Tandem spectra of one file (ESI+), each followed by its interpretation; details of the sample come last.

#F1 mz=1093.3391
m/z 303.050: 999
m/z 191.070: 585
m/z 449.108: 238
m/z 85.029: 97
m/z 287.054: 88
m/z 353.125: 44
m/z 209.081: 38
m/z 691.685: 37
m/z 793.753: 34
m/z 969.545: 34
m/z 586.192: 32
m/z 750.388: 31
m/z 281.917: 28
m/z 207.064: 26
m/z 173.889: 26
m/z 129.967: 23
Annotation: Likely formula C50H60O27 ([M+H]+, ion C50H61O27+). A better scan would help confirm this. (p = 0.71). Eluted at 4.6 min.
Assigned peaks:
  85.029 C4H5O2+
  191.070 C11H11O3+
  287.054 C15H11O6+
  303.050 C15H11O7+
  449.108 C21H21O11+
Possible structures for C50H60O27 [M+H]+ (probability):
  COc1cc(C=CC(=O)OC2C(C)OC(OCC3OC(Oc4c(-c5ccc(O)cc5)oc5cc(OC6OC(C)C(O)C(O)C6O)c(OC)c(O)c5c4=O)C(OC4OC(C)C(O)C(O)C4O)C(O)C3O)C(O)C2O)ccc1O, p=6%
  COc1cc(C=CC(=O)OC2C(COC3OC(C)C(O)C(O)C3O)OC(Oc3c(-c4ccc(O)c(OC)c4)oc4cc(OC5OC(C)C(O)C(O)C5O)cc(O)c4c3=O)C(OC3OC(C)C(O)C(O)C3O)C2O)ccc1O, p=5%
  COc1cc(C=CC(=O)OC2C(COC3OC(C)C(O)C(O)C3O)OC(Oc3c(-c4ccc(O)c(OC)c4)oc4c(OC5OC(C)C(O)C(O)C5O)ccc(O)c4c3=O)C(OC3OC(C)C(O)C(O)C3O)C2O)ccc1O, p=4%
  other, p=85%

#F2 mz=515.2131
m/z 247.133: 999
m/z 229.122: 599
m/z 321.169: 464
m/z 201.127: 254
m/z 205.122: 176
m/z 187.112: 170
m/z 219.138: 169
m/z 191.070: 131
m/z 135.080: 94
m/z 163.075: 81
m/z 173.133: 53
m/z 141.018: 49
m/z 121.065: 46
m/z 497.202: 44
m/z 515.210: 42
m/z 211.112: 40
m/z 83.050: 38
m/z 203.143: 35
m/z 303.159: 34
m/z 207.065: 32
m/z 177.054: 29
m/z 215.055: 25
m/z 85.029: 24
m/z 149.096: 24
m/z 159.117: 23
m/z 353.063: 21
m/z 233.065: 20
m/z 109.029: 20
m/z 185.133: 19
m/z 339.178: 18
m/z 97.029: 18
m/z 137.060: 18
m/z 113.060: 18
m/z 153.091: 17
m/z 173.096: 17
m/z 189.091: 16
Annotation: Likely formula C24H34O12 ([M+H]+, ion C24H35O12+). (p = 0.71). Eluted at 4.7 min.
Assigned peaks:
  121.065 C8H9O+
  135.080 C9H11O+
  141.018 C6H5O4+
  163.075 C10H11O2+
  173.133 C13H17+
  187.112 C13H15O+
  191.070 C11H11O3+
  201.127 C14H17O+
  205.122 C13H17O2+
  219.138 C14H19O2+
  229.122 C15H17O2+
  247.133 C15H19O3+
  321.169 C18H25O5+
  497.202 C24H33O11+ (loss of H2O)
  515.210 C24H35O12+ precursor
Possible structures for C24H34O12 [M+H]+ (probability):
  CC(C=CC1(O)C(C)=CC(=O)CC1(C)C)=CC(=O)OCC(O)COC1OC(C(=O)O)C(O)C(O)C1O (in silico), p=7%
  CC(C=CC1(O)C(C)=CC(=O)CC1(C)C)=CC(=O)OCC(CO)OC1OC(C(=O)O)C(O)C(O)C1O (in silico), p=3%
  other, p=90%

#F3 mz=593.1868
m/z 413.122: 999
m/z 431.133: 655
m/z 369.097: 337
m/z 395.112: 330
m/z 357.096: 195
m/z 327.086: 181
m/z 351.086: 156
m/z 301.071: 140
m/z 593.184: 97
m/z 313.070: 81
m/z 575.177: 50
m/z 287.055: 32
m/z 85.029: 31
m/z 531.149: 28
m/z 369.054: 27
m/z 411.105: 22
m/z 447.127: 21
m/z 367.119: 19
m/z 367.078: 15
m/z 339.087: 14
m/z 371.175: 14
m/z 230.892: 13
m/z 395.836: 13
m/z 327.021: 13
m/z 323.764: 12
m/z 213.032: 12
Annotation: Likely formula C28H32O14 ([M+H]+, ion C28H33O14+). Likely class: Flavonoids. (p = 1.00). Eluted at 4.6 min.
Assigned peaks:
  301.071 C16H13O6+
  313.070 C17H13O6+
  327.086 C18H15O6+
  351.086 C20H15O6+
  357.096 C19H17O7+
  369.097 C20H17O7+
  395.112 C22H19O7+
  413.122 C22H21O8+
  431.133 C22H23O9+
  575.177 C28H31O13+ (loss of H2O)
  593.184 C28H33O14+ precursor
Possible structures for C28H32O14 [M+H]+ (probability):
  COc1cc(-c2cc(=O)c3c(O)c(C4CC(O)C(O)C(C)O4)c(OC4OC(CO)C(O)C(O)C4O)cc3o2)ccc1O, p=18%
  Torosaflavone B 3'-O-glucopyranoside, COc1ccc(-c2cc(=O)c3c(O)c(C4CC(O)C(O)C(C)O4)c(O)cc3o2)cc1OC1OC(CO)C(O)C(O)C1O, p=5%
  other, p=77%

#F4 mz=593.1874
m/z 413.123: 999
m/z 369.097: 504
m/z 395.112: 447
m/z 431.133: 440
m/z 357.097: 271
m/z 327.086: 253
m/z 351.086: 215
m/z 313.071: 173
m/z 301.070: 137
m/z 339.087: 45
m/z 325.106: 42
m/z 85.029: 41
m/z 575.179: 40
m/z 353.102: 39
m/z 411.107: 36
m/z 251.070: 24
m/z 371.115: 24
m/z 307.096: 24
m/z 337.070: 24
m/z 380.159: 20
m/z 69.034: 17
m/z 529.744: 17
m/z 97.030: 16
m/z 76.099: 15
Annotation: Likely formula C28H32O14 ([M+H]+, ion C28H33O14+). Likely class: Flavonoids. (p = 1.00). Eluted at 4.7 min.
Assigned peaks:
  85.029 C4H5O2+
  301.070 C16H13O6+
  313.071 C17H13O6+
  325.106 C19H17O5+
  327.086 C18H15O6+
  339.087 C19H15O6+
  351.086 C20H15O6+
  357.097 C19H17O7+
  369.097 C20H17O7+
  395.112 C22H19O7+
  413.123 C22H21O8+
  431.133 C22H23O9+
Possible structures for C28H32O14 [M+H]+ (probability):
  COc1cc(-c2cc(=O)c3c(O)c(C4CC(O)C(O)C(C)O4)c(OC4OC(CO)C(O)C(O)C4O)cc3o2)ccc1O, p=18%
  Torosaflavone B 3'-O-glucopyranoside, COc1ccc(-c2cc(=O)c3c(O)c(C4CC(O)C(O)C(C)O4)c(O)cc3o2)cc1OC1OC(CO)C(O)C(O)C1O, p=5%
  other, p=77%

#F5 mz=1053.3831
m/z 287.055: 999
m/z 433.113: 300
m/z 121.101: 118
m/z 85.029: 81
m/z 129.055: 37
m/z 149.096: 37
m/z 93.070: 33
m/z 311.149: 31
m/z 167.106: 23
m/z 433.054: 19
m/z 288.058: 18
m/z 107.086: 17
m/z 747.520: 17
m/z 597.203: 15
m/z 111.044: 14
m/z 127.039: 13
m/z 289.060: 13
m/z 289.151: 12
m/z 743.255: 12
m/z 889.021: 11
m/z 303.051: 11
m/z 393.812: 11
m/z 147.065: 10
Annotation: By mass alone: 121.101 C9H13+, 85.029 C4H5O2+. No confident formula. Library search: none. Eluted at 4.6 min.

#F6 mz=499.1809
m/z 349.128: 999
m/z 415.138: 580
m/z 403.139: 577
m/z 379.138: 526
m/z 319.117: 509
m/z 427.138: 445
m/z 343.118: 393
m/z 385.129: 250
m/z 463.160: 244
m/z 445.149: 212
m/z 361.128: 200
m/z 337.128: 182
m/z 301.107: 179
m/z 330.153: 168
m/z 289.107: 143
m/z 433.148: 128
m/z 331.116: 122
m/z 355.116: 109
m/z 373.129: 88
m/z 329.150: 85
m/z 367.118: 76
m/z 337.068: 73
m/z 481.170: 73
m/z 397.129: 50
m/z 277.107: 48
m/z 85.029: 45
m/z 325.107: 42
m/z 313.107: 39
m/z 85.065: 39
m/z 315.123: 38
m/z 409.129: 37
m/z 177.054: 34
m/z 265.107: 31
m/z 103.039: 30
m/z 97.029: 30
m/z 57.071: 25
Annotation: Likely formula C23H30O12 ([M+H]+, ion C23H31O12+). (p = 0.82). Eluted at 4.7 min.
Assigned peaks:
  85.029 C4H5O2+
  277.107 C15H17O5+
  289.107 C16H17O5+
  301.107 C17H17O5+
  319.117 C17H19O6+
  337.128 C17H21O7+
  349.128 C18H21O7+
  355.116 C20H19O6+
  361.128 C19H21O7+
  367.118 C21H19O6+
  373.129 C20H21O7+
  379.138 C19H23O8+
  385.129 C21H21O7+
  397.129 C22H21O7+
  403.139 C21H23O8+ (loss of C2H8O4)
  415.138 C22H23O8+ (loss of CH8O4)
  427.138 C23H23O8+ (loss of H8O4)
  433.148 C22H25O9+ (loss of CH6O3)
  445.149 C23H25O9+ (loss of 3 H2O)
  463.160 C23H27O10+ (loss of 2 H2O)
  481.170 C23H29O11+ (loss of H2O)

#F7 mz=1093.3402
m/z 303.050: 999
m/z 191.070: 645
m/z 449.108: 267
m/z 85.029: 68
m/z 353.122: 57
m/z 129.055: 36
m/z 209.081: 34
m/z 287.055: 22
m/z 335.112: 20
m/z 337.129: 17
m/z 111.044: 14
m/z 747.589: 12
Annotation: Tentative composition C50H61O27+. A better scan would help confirm this. (p = 0.75). Eluted at 4.6 min.
Assigned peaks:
  85.029 C4H5O2+
  191.070 C11H11O3+
  303.050 C15H11O7+
  353.122 C17H21O8+
  449.108 C21H21O11+

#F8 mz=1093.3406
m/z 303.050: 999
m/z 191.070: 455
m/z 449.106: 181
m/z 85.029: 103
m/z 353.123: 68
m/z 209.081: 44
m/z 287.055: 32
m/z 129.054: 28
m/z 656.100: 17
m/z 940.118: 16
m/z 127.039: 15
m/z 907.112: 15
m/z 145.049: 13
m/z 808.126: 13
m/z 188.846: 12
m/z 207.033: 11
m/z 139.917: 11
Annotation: Tentative composition C50H61O27+. A better scan would help confirm this. (p = 0.74). Eluted at 4.7 min.
Assigned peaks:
  85.029 C4H5O2+
  191.070 C11H11O3+
  209.081 C11H13O4+
  303.050 C15H11O7+
  353.123 C17H21O8+
  449.106 C21H21O11+

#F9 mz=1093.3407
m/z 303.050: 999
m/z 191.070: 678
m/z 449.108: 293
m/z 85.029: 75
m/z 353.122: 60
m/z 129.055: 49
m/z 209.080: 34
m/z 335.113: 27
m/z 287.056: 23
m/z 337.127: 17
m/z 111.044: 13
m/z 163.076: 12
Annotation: Tentative composition C50H61O27+. A better scan would help confirm this. (p = 0.73). Eluted at 4.6 min.
Assigned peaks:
  85.029 C4H5O2+
  129.055 C6H9O3+
  191.070 C11H11O3+
  303.050 C15H11O7+
  353.122 C17H21O8+
  449.108 C21H21O11+
Possible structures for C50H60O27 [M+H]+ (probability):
  COc1cc(C=CC(=O)OC2C(C)OC(OCC3OC(Oc4c(-c5ccc(O)cc5)oc5cc(OC6OC(C)C(O)C(O)C6O)c(OC)c(O)c5c4=O)C(OC4OC(C)C(O)C(O)C4O)C(O)C3O)C(O)C2O)ccc1O, p=6%
  COc1cc(C=CC(=O)OC2C(COC3OC(C)C(O)C(O)C3O)OC(Oc3c(-c4ccc(O)c(OC)c4)oc4cc(OC5OC(C)C(O)C(O)C5O)cc(O)c4c3=O)C(OC3OC(C)C(O)C(O)C3O)C2O)ccc1O, p=5%
  COc1cc(C=CC(=O)OC2C(COC3OC(C)C(O)C(O)C3O)OC(Oc3c(-c4ccc(O)c(OC)c4)oc4c(OC5OC(C)C(O)C(O)C5O)ccc(O)c4c3=O)C(OC3OC(C)C(O)C(O)C3O)C2O)ccc1O, p=4%
  other, p=85%

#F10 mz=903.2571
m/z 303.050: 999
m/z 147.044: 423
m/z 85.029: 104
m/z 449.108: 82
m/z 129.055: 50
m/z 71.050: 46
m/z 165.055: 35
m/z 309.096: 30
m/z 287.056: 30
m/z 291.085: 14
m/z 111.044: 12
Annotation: Tentatively CC1OC(Oc2cc(O)c3c(=O)c(OC4OC(COC(=O)C=Cc5ccc(O)cc5)C(O)C(O)C4OC4OC(C)C(O)C(O)C4O)c(-c4ccc(O)c(O)c4)oc3c2)C(O)C(O)C1O or a related isomer (C42H46O22, [M+H]+). Likely class: Flavonoids. (p = 0.53). Eluted at 4.7 min.
Assigned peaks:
  71.050 C4H7O+
  85.029 C4H5O2+
  129.055 C6H9O3+
  147.044 C9H7O2+
  303.050 C15H11O7+
  449.108 C21H21O11+
Possible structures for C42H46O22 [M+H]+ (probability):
  CC1OC(OCC2OC(Oc3c(-c4ccc(O)c(O)c4)oc4cc(OC5OC(C)C(O)C(O)C5O)cc(O)c4c3=O)C(O)C(O)C2OC(=O)C=Cc2ccc(O)cc2)C(O)C(O)C1O, p=19%
  CC1OC(Oc2cc(O)c3c(=O)c(OC4OC(COC(=O)C=Cc5ccc(O)cc5)C(O)C(O)C4OC4OC(C)C(O)C(O)C4O)c(-c4ccc(O)c(O)c4)oc3c2)C(O)C(O)C1O, p=12%
  Sarmenoside II, CC1OC(Oc2cc(O)c3c(=O)c(OC4OC(C)C(O)C(O)C4OC4OC(COC(=O)C=Cc5ccc(O)cc5)C(O)C(O)C4O)c(-c4ccc(O)c(O)c4)oc3c2)C(O)C(O)C1O, p=3%
  other, p=66%

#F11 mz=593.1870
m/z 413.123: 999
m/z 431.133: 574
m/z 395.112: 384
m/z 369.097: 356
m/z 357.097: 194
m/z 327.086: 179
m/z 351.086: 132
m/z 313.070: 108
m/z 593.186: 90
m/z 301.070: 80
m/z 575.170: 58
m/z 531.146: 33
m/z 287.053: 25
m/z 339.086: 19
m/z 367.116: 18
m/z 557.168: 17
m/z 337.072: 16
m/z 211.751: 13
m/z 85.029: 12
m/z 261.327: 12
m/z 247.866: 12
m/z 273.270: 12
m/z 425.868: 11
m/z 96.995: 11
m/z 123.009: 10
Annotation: Likely formula C28H32O14 ([M+H]+, ion C28H33O14+). Likely class: Flavonoids. (p = 1.00). Eluted at 4.6 min.
Assigned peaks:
  301.070 C16H13O6+
  313.070 C17H13O6+
  327.086 C18H15O6+
  351.086 C20H15O6+
  357.097 C19H17O7+
  369.097 C20H17O7+
  395.112 C22H19O7+
  413.123 C22H21O8+
  431.133 C22H23O9+
  593.186 C28H33O14+ precursor
Possible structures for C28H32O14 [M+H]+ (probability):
  COc1cc(-c2cc(=O)c3c(O)c(C4CC(O)C(O)C(C)O4)c(OC4OC(CO)C(O)C(O)C4O)cc3o2)ccc1O, p=18%
  Torosaflavone B 3'-O-glucopyranoside, COc1ccc(-c2cc(=O)c3c(O)c(C4CC(O)C(O)C(C)O4)c(O)cc3o2)cc1OC1OC(CO)C(O)C(O)C1O, p=5%
  other, p=77%

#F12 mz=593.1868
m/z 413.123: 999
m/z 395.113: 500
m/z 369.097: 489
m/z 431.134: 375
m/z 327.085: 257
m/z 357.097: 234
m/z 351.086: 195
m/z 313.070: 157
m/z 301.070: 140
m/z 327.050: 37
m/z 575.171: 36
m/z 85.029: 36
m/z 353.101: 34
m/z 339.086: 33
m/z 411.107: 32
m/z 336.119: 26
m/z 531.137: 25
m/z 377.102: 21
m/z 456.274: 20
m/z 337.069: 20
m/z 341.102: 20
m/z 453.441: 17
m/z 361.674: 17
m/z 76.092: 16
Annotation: Likely formula C28H32O14 ([M+H]+, ion C28H33O14+). Likely class: Flavonoids. (p = 1.00). Eluted at 4.6 min.
Assigned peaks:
  301.070 C16H13O6+
  313.070 C17H13O6+
  327.085 C18H15O6+
  351.086 C20H15O6+
  357.097 C19H17O7+
  369.097 C20H17O7+
  395.113 C22H19O7+
  413.123 C22H21O8+
  431.134 C22H23O9+
Possible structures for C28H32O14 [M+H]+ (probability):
  COc1cc(-c2cc(=O)c3c(O)c(C4CC(O)C(O)C(C)O4)c(OC4OC(CO)C(O)C(O)C4O)cc3o2)ccc1O, p=18%
  Torosaflavone B 3'-O-glucopyranoside, COc1ccc(-c2cc(=O)c3c(O)c(C4CC(O)C(O)C(C)O4)c(O)cc3o2)cc1OC1OC(CO)C(O)C(O)C1O, p=5%
  other, p=77%

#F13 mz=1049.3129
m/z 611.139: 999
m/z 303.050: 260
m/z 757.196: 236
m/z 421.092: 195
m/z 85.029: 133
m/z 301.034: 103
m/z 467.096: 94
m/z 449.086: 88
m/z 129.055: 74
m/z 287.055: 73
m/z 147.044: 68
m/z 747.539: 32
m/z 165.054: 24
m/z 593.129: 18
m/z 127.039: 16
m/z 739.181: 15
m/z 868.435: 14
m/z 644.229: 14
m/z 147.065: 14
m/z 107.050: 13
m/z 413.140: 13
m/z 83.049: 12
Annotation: Tentatively CC1OC(OCC2OC(Oc3c(-c4ccc(O)c(O)c4)oc4cc(OC5OC(C)C(O)C(O)C5O)cc(O)c4c3=O)C(OC3OC(C)C(OC(=O)C=Cc4ccc(O)cc4)C(O)C3O)C(O)C2O)C(O)C(O)C1O or a related isomer (C48H56O26, [M+H]+). (p = 0.52). Eluted at 4.7 min.
Assigned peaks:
  85.029 C4H5O2+
  129.055 C6H9O3+
  147.044 C9H7O2+
  287.055 C15H11O6+
  301.034 C15H9O7+
  303.050 C15H11O7+
  421.092 C23H17O8+
  449.086 C24H17O9+
  467.096 C24H19O10+
  611.139 C30H27O14+
  757.196 C36H37O18+

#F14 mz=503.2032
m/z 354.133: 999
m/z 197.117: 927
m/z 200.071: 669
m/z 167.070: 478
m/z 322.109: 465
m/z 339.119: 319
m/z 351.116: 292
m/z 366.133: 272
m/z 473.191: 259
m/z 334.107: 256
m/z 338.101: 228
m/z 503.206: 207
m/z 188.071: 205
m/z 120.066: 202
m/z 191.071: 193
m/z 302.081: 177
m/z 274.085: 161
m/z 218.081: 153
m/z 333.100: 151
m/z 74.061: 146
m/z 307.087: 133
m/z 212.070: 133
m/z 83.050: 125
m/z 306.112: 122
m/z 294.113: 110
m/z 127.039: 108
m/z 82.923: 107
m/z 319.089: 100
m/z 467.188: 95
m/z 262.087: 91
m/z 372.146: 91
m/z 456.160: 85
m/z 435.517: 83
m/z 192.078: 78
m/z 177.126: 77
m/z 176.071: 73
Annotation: By mass alone: 127.039 C6H7O3+, 120.066 C4H10NO3+, 83.050 C5H7O+, 74.061 C3H8NO+. No confident formula. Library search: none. Eluted at 4.7 min.

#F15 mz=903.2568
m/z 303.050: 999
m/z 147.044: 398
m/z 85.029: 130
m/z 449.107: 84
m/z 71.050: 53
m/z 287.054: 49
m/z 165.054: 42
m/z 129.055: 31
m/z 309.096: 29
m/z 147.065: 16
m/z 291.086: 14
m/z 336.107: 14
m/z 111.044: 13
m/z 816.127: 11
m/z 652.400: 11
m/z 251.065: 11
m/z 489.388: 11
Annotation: Tentatively CC1OC(Oc2cc(O)c3c(=O)c(OC4OC(COC(=O)C=Cc5ccc(O)cc5)C(O)C(O)C4OC4OC(C)C(O)C(O)C4O)c(-c4ccc(O)c(O)c4)oc3c2)C(O)C(O)C1O or a related isomer (C42H46O22, [M+H]+). Likely class: Flavonoids. (p = 0.53). Eluted at 4.6 min.
Assigned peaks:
  71.050 C4H7O+
  85.029 C4H5O2+
  147.044 C9H7O2+
  165.054 C9H9O3+
  287.054 C15H11O6+
  303.050 C15H11O7+
  449.107 C21H21O11+
Possible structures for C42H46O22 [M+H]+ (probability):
  CC1OC(OCC2OC(Oc3c(-c4ccc(O)c(O)c4)oc4cc(OC5OC(C)C(O)C(O)C5O)cc(O)c4c3=O)C(O)C(O)C2OC(=O)C=Cc2ccc(O)cc2)C(O)C(O)C1O, p=19%
  CC1OC(Oc2cc(O)c3c(=O)c(OC4OC(COC(=O)C=Cc5ccc(O)cc5)C(O)C(O)C4OC4OC(C)C(O)C(O)C4O)c(-c4ccc(O)c(O)c4)oc3c2)C(O)C(O)C1O, p=12%
  Sarmenoside II, CC1OC(Oc2cc(O)c3c(=O)c(OC4OC(C)C(O)C(O)C4OC4OC(COC(=O)C=Cc5ccc(O)cc5)C(O)C(O)C4O)c(-c4ccc(O)c(O)c4)oc3c2)C(O)C(O)C1O, p=3%
  other, p=66%

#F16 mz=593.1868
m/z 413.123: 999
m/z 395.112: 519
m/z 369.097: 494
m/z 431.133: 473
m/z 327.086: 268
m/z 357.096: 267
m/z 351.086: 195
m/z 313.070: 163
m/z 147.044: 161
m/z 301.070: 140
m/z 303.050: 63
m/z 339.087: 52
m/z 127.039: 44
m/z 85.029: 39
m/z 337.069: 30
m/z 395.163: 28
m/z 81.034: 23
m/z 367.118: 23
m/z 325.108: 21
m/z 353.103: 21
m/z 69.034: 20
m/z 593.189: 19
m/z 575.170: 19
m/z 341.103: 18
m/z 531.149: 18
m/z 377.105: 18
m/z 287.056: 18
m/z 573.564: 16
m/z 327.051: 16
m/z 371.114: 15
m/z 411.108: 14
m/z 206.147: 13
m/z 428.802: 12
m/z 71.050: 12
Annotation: Likely formula C28H32O14 ([M+H]+, ion C28H33O14+). (p = 0.99). Eluted at 4.7 min.
Assigned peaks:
  127.039 C6H7O3+
  147.044 C9H7O2+
  301.070 C16H13O6+
  303.050 C15H11O7+
  313.070 C17H13O6+
  327.086 C18H15O6+
  339.087 C19H15O6+
  351.086 C20H15O6+
  357.096 C19H17O7+
  369.097 C20H17O7+
  395.112 C22H19O7+
  413.123 C22H21O8+
  431.133 C22H23O9+
  593.189 C28H33O14+ precursor
Possible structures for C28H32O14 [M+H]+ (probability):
  COc1cc(-c2cc(=O)c3c(O)c(C4CC(O)C(O)C(C)O4)c(OC4OC(CO)C(O)C(O)C4O)cc3o2)ccc1O, p=18%
  Torosaflavone B 3'-O-glucopyranoside, COc1ccc(-c2cc(=O)c3c(O)c(C4CC(O)C(O)C(C)O4)c(O)cc3o2)cc1OC1OC(CO)C(O)C(O)C1O, p=5%
  other, p=77%

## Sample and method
Species: Sesbania emerus
MS platform: Orbitrap Fusion
Sample metadata: setting: botanical garden, adult live plants
Dataset: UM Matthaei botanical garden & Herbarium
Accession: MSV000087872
